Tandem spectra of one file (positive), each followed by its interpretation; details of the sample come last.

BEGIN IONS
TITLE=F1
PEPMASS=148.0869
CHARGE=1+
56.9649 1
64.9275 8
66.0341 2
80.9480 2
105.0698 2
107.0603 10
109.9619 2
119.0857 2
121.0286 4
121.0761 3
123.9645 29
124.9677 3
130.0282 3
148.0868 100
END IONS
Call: Ion formula probably C8H10N3+. Retention time: 505 s.

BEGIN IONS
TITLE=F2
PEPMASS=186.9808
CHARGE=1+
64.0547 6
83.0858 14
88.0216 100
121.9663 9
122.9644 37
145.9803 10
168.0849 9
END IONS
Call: Losses from the precursor: CH2O2 + H2O to 122.9644. Retention time: 507 s.

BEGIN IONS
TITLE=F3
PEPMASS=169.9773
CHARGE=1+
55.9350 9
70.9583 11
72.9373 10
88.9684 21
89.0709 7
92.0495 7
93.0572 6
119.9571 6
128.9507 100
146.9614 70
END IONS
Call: Reads as inorganic or metal-containing ion. Retention time: 512 s.

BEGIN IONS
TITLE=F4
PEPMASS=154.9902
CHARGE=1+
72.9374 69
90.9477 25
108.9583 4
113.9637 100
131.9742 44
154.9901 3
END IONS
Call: Reads as inorganic or metal-containing ion. Retention time: 505 s.

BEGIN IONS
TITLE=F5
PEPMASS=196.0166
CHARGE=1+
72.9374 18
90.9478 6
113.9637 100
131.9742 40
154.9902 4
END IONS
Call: Reads as inorganic or metal-containing ion. Retention time: 503 s.

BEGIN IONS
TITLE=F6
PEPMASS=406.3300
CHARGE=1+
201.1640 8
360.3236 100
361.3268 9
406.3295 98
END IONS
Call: Ion formula probably C23H45NNaO3+. This scan alone may not settle the call. Retention time: 504 s.
Peak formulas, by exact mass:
  406.3295 = C23H45NNaO3+ precursor
  360.3236 = C22H43NNaO+ (loss of CH2O2)
  201.1640 = C15H21+

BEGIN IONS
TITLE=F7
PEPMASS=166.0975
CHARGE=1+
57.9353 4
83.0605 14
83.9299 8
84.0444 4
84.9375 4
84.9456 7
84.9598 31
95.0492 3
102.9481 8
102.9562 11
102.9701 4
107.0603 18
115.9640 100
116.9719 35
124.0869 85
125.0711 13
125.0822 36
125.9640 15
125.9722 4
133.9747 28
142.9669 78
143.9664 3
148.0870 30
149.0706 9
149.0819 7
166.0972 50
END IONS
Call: Ion formula probably C8H12N3O+. Much of the strong signal is not assigned to this ion. Retention time: 503 s.

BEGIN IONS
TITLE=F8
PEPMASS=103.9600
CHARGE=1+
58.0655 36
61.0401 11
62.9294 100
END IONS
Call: Reads as inorganic or metal-containing ion. This scan alone may not settle the call. Retention time: 513 s.

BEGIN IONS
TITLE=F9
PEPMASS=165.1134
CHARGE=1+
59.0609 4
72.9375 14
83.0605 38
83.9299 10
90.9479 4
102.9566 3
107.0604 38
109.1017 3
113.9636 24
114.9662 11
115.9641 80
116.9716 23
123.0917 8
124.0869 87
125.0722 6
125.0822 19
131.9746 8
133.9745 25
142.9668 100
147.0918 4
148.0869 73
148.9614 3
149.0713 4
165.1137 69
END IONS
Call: Ion formula probably C8H13N4+. Retention time: 514 s.

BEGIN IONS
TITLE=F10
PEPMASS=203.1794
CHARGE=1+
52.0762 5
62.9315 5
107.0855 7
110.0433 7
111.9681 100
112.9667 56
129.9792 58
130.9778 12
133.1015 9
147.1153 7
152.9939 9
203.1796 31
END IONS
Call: Ion formula probably C15H23+. This scan alone may not settle the call. Much of the strong signal is not assigned to this ion. Retention time: 505 s.

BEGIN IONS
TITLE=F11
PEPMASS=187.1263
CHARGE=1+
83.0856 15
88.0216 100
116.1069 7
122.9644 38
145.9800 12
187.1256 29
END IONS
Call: Tentatively 3-cyclohexyl-1,1-dimethylthiourea, CN(C)C(=S)NC1CCCCC1 (C9H18N2S, [M+H]+). Retention time: 512 s.
Candidates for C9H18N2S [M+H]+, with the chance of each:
  0.62 3-cyclohexyl-1,1-dimethylthiourea, CN(C)C(=S)NC1CCCCC1
  0.38 other
Peak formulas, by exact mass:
  187.1256 = C9H19N2S+ precursor
  88.0216 = C3H6NS+ (loss of C6H13N)
  83.0856 = C6H11+ (loss of C3H8N2S)

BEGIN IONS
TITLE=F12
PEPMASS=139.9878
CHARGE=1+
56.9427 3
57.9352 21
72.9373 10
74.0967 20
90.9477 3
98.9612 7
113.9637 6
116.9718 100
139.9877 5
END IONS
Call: Reads as inorganic or metal-containing ion. Retention time: 515 s.

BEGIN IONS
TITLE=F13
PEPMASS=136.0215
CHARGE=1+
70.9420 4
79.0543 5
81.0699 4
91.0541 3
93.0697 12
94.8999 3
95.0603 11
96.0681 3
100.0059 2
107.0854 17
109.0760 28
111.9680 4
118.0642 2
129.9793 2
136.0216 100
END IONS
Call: Reads as inorganic or metal-containing ion. This scan alone may not settle the call. Retention time: 502 s.

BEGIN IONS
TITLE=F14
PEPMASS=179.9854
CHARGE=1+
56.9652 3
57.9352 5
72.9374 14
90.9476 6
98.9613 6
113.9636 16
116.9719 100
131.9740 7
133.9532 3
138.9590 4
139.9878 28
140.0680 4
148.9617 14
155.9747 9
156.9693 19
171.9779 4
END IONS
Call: Likely iron adduct ion: FeC5H6N3O+. Retention time: 510 s.

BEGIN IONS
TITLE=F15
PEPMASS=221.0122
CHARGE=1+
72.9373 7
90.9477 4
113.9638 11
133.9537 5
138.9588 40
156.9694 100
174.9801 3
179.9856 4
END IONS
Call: Reads as inorganic or metal-containing ion. Retention time: 508 s.

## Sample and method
Species: Mus musculus
MS platform: Q Exactive
Strain: C57BL/6N
Sleep: sleep deprivation
Treatment: BBS (control)
Extract: methanol-water (1:1)
Method: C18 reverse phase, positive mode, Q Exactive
Time: necropsy
Latitude and longitude as deposited: 42.06 N, 87.67 W
Material: stool
Project: ONR Primary - Stool
Tags: sleep, GNPS, ONR, Stool, Metabolomics
MassIVE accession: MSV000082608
